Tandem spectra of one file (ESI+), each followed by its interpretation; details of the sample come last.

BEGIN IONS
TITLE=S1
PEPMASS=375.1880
217.0818 67 C8H13N2O5+ (loss of C7H14N2O2)
216.0979 32 C8H14N3O4+ (loss of C7H13NO3)
199.0716 36 C8H11N2O4+ (loss of C7H16N2O3)
197.1276 53 C10H17N2O2+ (loss of C5H10N2O5)
181.0617 100 C8H9N2O3+ (loss of C7H18N2O4)
157.0619 42
132.1022 38 C6H14NO2+
102.0552 94 C4H8NO2+
86.0959 64 C5H12N+
84.0448 41 C4H6NO+
END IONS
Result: Ion C15H27N4O7+, likely [M+H]+ of C15H26N4O7; structure open. Estimated probability 0.89. RT = 2.5 min.
Structure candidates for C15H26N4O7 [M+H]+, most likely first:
Glu-Asn-Leu, CC(C)CC(NC(=O)C(CC(N)=O)NC(=O)C(N)CCC(=O)O)C(=O)O: 0.07
Asn-Glu-Ile, CCC(C)C(NC(=O)C(CCC(=O)O)NC(=O)C(N)CC(N)=O)C(=O)O: 0.07
none of these: 0.86

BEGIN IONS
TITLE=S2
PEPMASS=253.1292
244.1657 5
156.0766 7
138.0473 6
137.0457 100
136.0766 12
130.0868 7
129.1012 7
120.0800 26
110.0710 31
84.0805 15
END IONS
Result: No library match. Ranked ion formulas (unconfirmed): C11H17N4O3+ (score 0.13, explains 55%). Small ions: 156.0766 C6H10N3O2+, 137.0457 C5H5N4O+, 130.0868 C6H12NO2+, 110.0710 C5H8N3+, 84.0805 C5H10N+. RT = 1.8 min

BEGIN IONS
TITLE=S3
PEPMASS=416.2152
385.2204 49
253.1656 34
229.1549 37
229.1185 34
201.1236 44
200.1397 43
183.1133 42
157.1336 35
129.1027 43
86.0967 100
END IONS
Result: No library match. No confident formula. Small ions: 157.1336 C8H17N2O+, 129.1027 C6H13N2O+, 86.0967 C5H12N+. RT = 3.4 min

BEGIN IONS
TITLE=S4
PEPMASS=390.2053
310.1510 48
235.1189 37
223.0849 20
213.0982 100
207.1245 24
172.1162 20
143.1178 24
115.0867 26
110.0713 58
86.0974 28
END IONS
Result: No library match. No confident formula. Small ions: 143.1178 C7H15N2O+, 115.0867 C5H11N2O+, 110.0713 C5H8N3+. RT = 3.1 min

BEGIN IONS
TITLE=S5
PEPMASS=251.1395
207.1494 5 C12H19N2O+ (loss of CO2)
129.1028 6 C6H13N2O+ (loss of C7H6O2)
121.0830 6
120.0807 100 C8H10N+ (loss of C5H9NO3)
110.0727 23
103.0542 18 C8H7+ (loss of C5H12N2O3)
93.0701 4 C7H9+ (loss of C6H10N2O3)
86.0966 7 C5H12N+ (loss of C8H7NO3)
84.0815 13 C5H10N+ (loss of C8H9NO3)
84.0447 4 C4H6NO+ (loss of C9H13NO2)
END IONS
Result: Tentatively 2-[[(2S)-2-aminobutanoyl]amino]-3-phenylpropanoic acid, CCC(N)C(=O)NC(Cc1ccccc1)C(=O)O or a related isomer (C13H18N2O3, [M+H]+). Estimated probability 0.50. RT = 3.6 min

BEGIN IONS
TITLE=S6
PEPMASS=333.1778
201.1232 73 C9H17N2O3+ (loss of C4H8N2O3)
189.0869 45 C7H13N2O4+ (loss of C6H12N2O2)
171.0784 38 C10H9N3+•
156.1018 41 C8H14NO2+ (loss of C5H11N3O4)
147.0767 36 C5H11N2O3+ (loss of C8H14N2O3)
130.0503 80 C5H8NO3+
129.0661 35 C5H9N2O2+
126.0551 43 C6H8NO2+
86.0970 100 C5H12N+
84.0443 34 C4H6NO+
END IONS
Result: Ion formula probably C13H25N4O6+. This spectrum alone may not be enough to confirm it. Estimated probability 0.61. RT = 1.1 min

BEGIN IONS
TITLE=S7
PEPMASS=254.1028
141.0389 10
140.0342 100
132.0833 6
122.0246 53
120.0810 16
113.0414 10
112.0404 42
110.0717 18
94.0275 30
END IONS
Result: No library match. No confident formula. Small ions: 140.0342 C6H6NO3+, 120.0810 C8H10N+. RT = 2.4 min

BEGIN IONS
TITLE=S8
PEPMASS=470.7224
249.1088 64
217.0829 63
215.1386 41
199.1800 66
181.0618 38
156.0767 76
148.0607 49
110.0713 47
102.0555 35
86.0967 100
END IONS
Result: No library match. No confident formula. Small ions: 156.0767 C6H10N3O2+, 148.0607 C5H10NO4+, 110.0713 C5H8N3+, 102.0555 C4H8NO2+, 86.0967 C5H12N+. RT = 3.4 min

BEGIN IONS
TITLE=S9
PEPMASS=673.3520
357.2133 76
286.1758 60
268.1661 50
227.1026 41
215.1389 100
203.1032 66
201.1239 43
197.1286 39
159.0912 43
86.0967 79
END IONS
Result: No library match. No confident formula. Small ions: 159.0912 C10H11N2+, 86.0967 C5H12N+. RT = 3.6 min

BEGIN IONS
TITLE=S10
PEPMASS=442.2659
241.1289 21 C10H17N4O3+
229.1547 100 C11H21N2O3+
217.1186 30 C9H17N2O4+
215.1387 54 C10H19N2O3+
201.0874 56 C8H13N2O4+
199.1804 55 C11H23N2O+
171.1492 21 C9H19N2O+
129.1021 22 C6H13N2O+
120.0813 22 C8H10N+
86.0967 79 C5H12N+
END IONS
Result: Ion C20H36N5O6+, likely [M+H]+ of C20H35N5O6; structure open. A better scan would help confirm this. Estimated probability 0.75. RT = 3.5 min.
Structure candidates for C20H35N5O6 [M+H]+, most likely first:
CCC(C)C(NC(=O)C1CCCN1C(=O)C(NC(=O)C(N)CC(N)=O)C(C)C)C(=O)O (in silico): 0.08
CC(C)CC(NC(=O)C1CCCN1C(=O)C(NC(=O)C(N)CC(N)=O)C(C)C)C(=O)O (in silico): 0.05
none of these: 0.87

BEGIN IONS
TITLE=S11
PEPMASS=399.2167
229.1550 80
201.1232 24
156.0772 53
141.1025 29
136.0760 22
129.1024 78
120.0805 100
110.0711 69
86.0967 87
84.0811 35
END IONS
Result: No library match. No confident formula. Small ions: 141.1025 C7H13N2O+, 136.0760 C8H10NO+, 129.1024 C6H13N2O+, 120.0805 C8H10N+, 110.0711 C5H8N3+, 86.0967 C5H12N+, 84.0811 C5H10N+. RT = 3.6 min

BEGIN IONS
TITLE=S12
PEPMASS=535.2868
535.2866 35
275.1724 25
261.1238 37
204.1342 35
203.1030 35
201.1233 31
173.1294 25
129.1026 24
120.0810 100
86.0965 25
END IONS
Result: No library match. No confident formula. Small ions: 129.1026 C6H13N2O+, 120.0810 C8H10N+, 86.0965 C5H12N+. RT = 3.5 min

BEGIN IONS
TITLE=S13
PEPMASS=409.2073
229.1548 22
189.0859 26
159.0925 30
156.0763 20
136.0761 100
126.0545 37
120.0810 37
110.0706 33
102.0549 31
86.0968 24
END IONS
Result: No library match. No confident formula. Small ions: 156.0763 C6H10N3O2+, 136.0761 C8H10NO+, 120.0810 C8H10N+, 102.0549 C4H8NO2+, 86.0968 C5H12N+. RT = 3.1 min

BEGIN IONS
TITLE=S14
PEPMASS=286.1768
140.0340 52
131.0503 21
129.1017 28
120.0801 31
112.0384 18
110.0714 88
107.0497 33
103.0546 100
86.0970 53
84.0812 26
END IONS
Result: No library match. Ranked ion formulas (unconfirmed): C13H24N3O4+ (score 0.26, explains 72%). Small ions: 140.0340 C6H6NO3+, 110.0714 C5H8N3+, 107.0497 C7H7O+, 103.0546 C8H7+, 86.0970 C5H12N+, 84.0812 C5H10N+. RT = 3.3 min

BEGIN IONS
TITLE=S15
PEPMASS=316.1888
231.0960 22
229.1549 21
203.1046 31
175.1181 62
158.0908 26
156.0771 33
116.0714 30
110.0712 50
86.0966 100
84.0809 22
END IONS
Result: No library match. No confident formula. Small ions: 156.0771 C6H10N3O2+, 116.0714 C5H10NO2+, 110.0712 C5H8N3+, 86.0966 C5H12N+, 84.0809 C5H10N+. RT = 3.0 min

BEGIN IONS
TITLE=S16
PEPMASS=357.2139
310.1493 21
235.1184 18
213.0983 54 C8H13N4O3+ (loss of C8H16O2)
155.0811 69 C7H11N2O2+
143.1177 51 C7H15N2O+
129.1037 32
127.0866 32 C6H11N2O+
120.0815 16 C8H10N+
110.0711 100 C5H8N3+
86.0966 32 C5H12N+
END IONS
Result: Ion formula probably C16H29N4O5+. Estimated probability 0.50. RT = 2.9 min

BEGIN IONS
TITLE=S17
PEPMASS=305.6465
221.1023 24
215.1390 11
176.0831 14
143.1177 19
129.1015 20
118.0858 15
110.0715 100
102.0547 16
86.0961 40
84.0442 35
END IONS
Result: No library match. No confident formula. Small ions: 102.0547 C4H8NO2+, 86.0961 C5H12N+, 84.0442 C4H6NO+. RT = 1.3 min

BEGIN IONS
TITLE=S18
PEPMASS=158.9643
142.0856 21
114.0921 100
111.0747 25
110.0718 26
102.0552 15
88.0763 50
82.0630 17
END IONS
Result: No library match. No confident formula. RT = 0.6 min

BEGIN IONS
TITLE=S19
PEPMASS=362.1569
217.0829 100 C8H13N2O5+ (loss of C6H11NO3)
199.0721 39 C8H11N2O4+ (loss of C6H13NO4)
183.1127 38 C9H15N2O2+ (loss of C5H9NO6)
181.0612 77 C8H9N2O3+ (loss of C6H15NO5)
157.0627 31 C9H7N3+•
118.0871 30 C5H12NO2+
110.0717 27 C5H8N3+
102.0546 60 C4H8NO2+
86.0969 34 C5H12N+
84.0451 36 C4H6NO+
END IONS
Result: Tentatively Asp-Glu-Val, CC(C)C(NC(=O)C(CCC(=O)O)NC(=O)C(N)CC(=O)O)C(=O)O or a related isomer (C14H23N3O8, [M+H]+). Estimated probability 0.62. RT = 1.3 min.
Structure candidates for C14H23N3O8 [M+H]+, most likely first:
Asp-Glu-Val, CC(C)C(NC(=O)C(CCC(=O)O)NC(=O)C(N)CC(=O)O)C(=O)O: 0.62
Glu-Asp-Val, CC(C)C(NC(=O)C(CC(=O)O)NC(=O)C(N)CCC(=O)O)C(=O)O: 0.05
none of these: 0.33

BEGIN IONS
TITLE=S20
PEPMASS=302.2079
203.1370 14
185.1661 19
159.1139 100 C7H15N2O2+ (loss of C7H13NO2)
136.0756 9 C8H10NO+ (loss of C6H18N2O3)
132.1018 10 C6H14NO2+ (loss of C8H14N2O2)
129.1036 20
114.0919 24 C6H12NO+ (loss of C8H16N2O3)
110.0709 13 C5H8N3+ (loss of C9H20O4)
86.0968 93 C5H12N+
84.0813 9 C5H10N+
END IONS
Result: Ion C14H28N3O4+, likely [M+H]+ of C14H27N3O4; structure open. Estimated probability 0.76. RT = 2.6 min.
Structure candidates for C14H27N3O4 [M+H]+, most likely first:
Leu-Gly-Ile, CCC(C)C(NC(=O)CNC(=O)C(N)CC(C)C)C(=O)O: 0.18
Ile-Gly-Ile, CCC(C)C(N)C(=O)NCC(=O)NC(C(=O)O)C(C)CC: 0.10
Leu-Val-Ala, CC(C)CC(N)C(=O)NC(C(=O)NC(C)C(=O)O)C(C)C: 0.08
CC(C)CC(N)C(=O)NCC(=O)NC(CC(C)C)C(=O)O: 0.05
Ile-Ala-Val, CCC(C)C(N)C(=O)NC(C)C(=O)NC(C(=O)O)C(C)C: 0.04
none of these: 0.55

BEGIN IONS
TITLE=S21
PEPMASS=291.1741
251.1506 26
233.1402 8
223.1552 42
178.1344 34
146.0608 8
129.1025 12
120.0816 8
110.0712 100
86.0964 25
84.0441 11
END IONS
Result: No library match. No confident formula. Small ions: 129.1025 C6H13N2O+, 86.0964 C5H12N+, 84.0441 C4H6NO+. RT = 3.5 min

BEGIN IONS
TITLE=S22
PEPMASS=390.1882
259.0917 30 C10H15N2O6+ (loss of C6H13NO2)
241.0822 22 C10H13N2O5+ (loss of C6H15NO3)
215.1391 71 C10H19N2O3+ (loss of C6H9NO5)
197.1279 41 C10H17N2O2+ (loss of C6H11NO6)
148.0604 46 C5H10NO4+
130.0499 33 C5H8NO3+
129.0666 21 C5H9N2O2+
102.0546 25 C4H8NO2+
86.0966 100 C5H12N+
84.0442 21 C4H6NO+
END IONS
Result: Tentatively Leu-Glu-Glu, CC(C)CC(N)C(=O)NC(CCC(=O)O)C(=O)NC(CCC(=O)O)C(=O)O or a related isomer (C16H27N3O8, [M+H]+). Estimated probability 0.52. RT = 1.6 min.
Structure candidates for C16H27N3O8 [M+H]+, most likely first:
Leu-Glu-Glu, CC(C)CC(N)C(=O)NC(CCC(=O)O)C(=O)NC(CCC(=O)O)C(=O)O: 0.40
Ile-Glu-Glu, CCC(C)C(N)C(=O)NC(CCC(=O)O)C(=O)NC(CCC(=O)O)C(=O)O: 0.06
none of these: 0.54

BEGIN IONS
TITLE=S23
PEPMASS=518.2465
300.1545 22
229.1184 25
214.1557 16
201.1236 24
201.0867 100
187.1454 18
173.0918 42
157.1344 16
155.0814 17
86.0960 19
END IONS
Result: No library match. No confident formula. Small ions: 173.0918 C7H13N2O3+, 155.0814 C7H11N2O2+, 86.0960 C5H12N+. RT = 2.1 min

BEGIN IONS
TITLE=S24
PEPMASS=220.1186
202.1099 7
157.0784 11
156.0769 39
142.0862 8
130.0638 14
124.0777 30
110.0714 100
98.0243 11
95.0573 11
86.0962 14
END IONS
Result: Ion formula probably C9H18NO5+. This spectrum alone may not be enough to confirm it. RT = 1.7 min

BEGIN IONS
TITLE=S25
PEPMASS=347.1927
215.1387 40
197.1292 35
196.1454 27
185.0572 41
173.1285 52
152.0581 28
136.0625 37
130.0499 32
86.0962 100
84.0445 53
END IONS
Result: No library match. No confident formula. Small ions: 173.1285 C8H17N2O2+, 130.0499 C5H8NO3+, 86.0962 C5H12N+, 84.0445 C4H6NO+. RT = 1.1 min

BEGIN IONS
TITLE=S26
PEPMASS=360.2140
261.1458 15 C11H21N2O5+ (loss of C5H9NO)
199.1799 9 C11H23N2O+ (loss of C5H7NO5)
185.1654 63 C10H21N2O+ (loss of C6H9NO5)
148.0607 32 C5H10NO4+
143.1170 10 C7H15N2O+
133.0609 21 C4H9N2O3+
130.0492 10 C5H8NO3+
119.0818 9 C4H11N2O2+
110.0725 9
86.0969 100 C5H12N+
END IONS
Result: Tentatively Ile-Val-Glu, CCC(C)C(N)C(=O)NC(C(=O)NC(CCC(=O)O)C(=O)O)C(C)C or a related isomer (C16H29N3O6, [M+H]+). Estimated probability 0.51. RT = 2.4 min.
Structure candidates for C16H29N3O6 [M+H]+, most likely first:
Leu-Val-Glu, CC(C)CC(N)C(=O)NC(C(=O)NC(CCC(=O)O)C(=O)O)C(C)C: 0.18
Ile-Val-Glu, CCC(C)C(N)C(=O)NC(C(=O)NC(CCC(=O)O)C(=O)O)C(C)C: 0.09
Val-Leu-Glu, CC(C)CC(NC(=O)C(N)C(C)C)C(=O)NC(CCC(=O)O)C(=O)O: 0.04
none of these: 0.69

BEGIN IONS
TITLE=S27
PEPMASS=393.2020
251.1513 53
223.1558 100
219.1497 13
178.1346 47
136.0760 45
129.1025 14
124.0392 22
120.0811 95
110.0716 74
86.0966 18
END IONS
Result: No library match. Ranked ion formulas (unconfirmed): C19H26N6NaO2+ (score 0.32, explains 96%). Small ions: 136.0760 C8H10NO+, 129.1025 C6H13N2O+, 124.0392 C6H6NO2+, 120.0811 C8H10N+, 110.0716 C5H8N3+, 86.0966 C5H12N+. RT = 3.3 min

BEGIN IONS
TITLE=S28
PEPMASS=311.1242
202.0870 19 C12H12NO2+ (loss of C2H7NO4)
182.0827 20
165.0560 47
147.0448 24 C9H7O2+ (loss of C5H12N2O4)
136.0752 100 C8H10NO+ tyrosine immonium
130.0498 17 C5H8NO3+ from *C(=O)CCC(N)C(=O)O
123.0444 30 C7H7O2+ (loss of C7H12N2O4)
119.0495 20 C8H7O+ (loss of C6H12N2O5)
110.0706 15
84.0444 20 C4H6NO+
END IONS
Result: Likely Glutamyltyrosine, NC(CCC(=O)NC(Cc1ccc(O)cc1)C(=O)O)C(=O)O (C14H18N2O6, [M+H]+). Estimated probability 0.86. RT = 1.6 min.
Structure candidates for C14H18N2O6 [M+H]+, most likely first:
Glutamyltyrosine, NC(CCC(=O)NC(Cc1ccc(O)cc1)C(=O)O)C(=O)O: 0.86
none of these: 0.14

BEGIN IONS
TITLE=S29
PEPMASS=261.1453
198.1134 34 C10H16NO3+ (loss of CH5NO2)
169.0854 15 C9H13O3+ (loss of C2H8N2O2)
142.0505 47 C6H8NO3+ (loss of C5H13NO2)
136.0760 25 C8H10NO+ (loss of C3H11NO4)
132.1032 32
130.0496 32 C5H8NO3+ (loss of C6H13NO2)
120.0821 13
110.0712 24
86.0963 92 C5H12N+ (loss of C6H9NO5)
84.0448 100 C4H6NO+ (loss of C7H15NO4)
END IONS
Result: Likely gamma-Glutamylleucine, CC(C)CC(NC(=O)CCC(N)C(=O)O)C(=O)O or a close isomer (C11H20N2O5, [M+H]+). Class: Carboxylic acids and derivatives. Estimated probability 0.89. RT = 2.9 min.
Structure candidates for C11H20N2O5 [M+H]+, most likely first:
gamma-Glutamylleucine, CC(C)CC(NC(=O)CCC(N)C(=O)O)C(=O)O: 0.46
gamma-Glu-Ile, CCC(C)C(NC(=O)CCC(N)C(=O)O)C(=O)O: 0.05
CC(C)CC(NC(CCC(N)=O)C(=O)O)C(=O)O: 0.04
Glu-Leu, CC(C)CC(NC(=O)C(N)CCC(=O)O)C(=O)O: 0.03
none of these: 0.42

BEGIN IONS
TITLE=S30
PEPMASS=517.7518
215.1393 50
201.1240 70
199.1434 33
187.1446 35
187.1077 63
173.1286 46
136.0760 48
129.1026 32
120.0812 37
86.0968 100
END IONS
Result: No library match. No confident formula. Small ions: 173.1286 C8H17N2O2+, 136.0760 C8H10NO+, 129.1026 C6H13N2O+, 120.0812 C8H10N+, 86.0968 C5H12N+. RT = 3.6 min

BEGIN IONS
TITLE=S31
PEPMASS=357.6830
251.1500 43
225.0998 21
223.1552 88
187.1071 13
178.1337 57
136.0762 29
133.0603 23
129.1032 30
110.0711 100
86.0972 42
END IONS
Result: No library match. No confident formula. Small ions: 136.0762 C8H10NO+, 110.0711 C5H8N3+, 86.0972 C5H12N+. RT = 3.2 min

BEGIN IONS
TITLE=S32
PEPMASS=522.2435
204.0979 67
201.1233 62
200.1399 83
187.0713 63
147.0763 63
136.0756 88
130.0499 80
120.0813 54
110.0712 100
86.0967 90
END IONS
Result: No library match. No confident formula. Small ions: 147.0763 C5H11N2O3+, 136.0756 C8H10NO+, 130.0499 C5H8NO3+, 120.0813 C8H10N+, 110.0712 C5H8N3+, 86.0967 C5H12N+. RT = 3.6 min

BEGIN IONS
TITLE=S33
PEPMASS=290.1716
187.1439 100 C9H19N2O2+ (loss of C3H5NO3)
156.0776 22 C6H10N3O2+ (loss of C6H14O3)
145.0981 44 C6H13N2O2+ (loss of C6H11NO3)
142.1239 19
136.0770 18
110.0701 33
101.0724 20
100.0756 25 C5H10NO+ (loss of C7H14N2O4)
86.0965 94 C5H12N+
84.0804 20 C5H10N+
END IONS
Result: Ion formula probably C12H24N3O5+. Estimated probability 0.54. RT = 1.3 min.
Structure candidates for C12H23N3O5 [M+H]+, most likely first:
Thr-Ala-Val, CC(NC(=O)C(N)C(C)O)C(=O)NC(C(=O)O)C(C)C: 0.05
Thr-Ile-Gly, CCC(C)C(NC(=O)C(N)C(C)O)C(=O)NCC(=O)O: 0.04
Ala-Ser-Ile, CCC(C)C(NC(=O)C(CO)NC(=O)C(C)N)C(=O)O: 0.04
none of these: 0.87

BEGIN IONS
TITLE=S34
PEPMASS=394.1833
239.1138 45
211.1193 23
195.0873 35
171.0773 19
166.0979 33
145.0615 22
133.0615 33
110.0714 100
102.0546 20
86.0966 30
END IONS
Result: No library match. No confident formula. Small ions: 166.0979 C8H12N3O+, 110.0714 C5H8N3+, 102.0546 C4H8NO2+, 86.0966 C5H12N+. RT = 1.2 min

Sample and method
Species: Kyphosus
Instrument: maXis
Study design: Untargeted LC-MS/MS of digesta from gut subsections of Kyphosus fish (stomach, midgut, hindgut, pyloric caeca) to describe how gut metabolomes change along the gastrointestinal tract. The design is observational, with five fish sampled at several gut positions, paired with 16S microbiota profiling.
Material: gut digesta
Method: polar C18, ESI positive, DDA, maXis HD
Gut section: midgut 3
Extract: 50% MeOH/H2O
Title: Fishgut Samples from Kona June 2019
MassIVE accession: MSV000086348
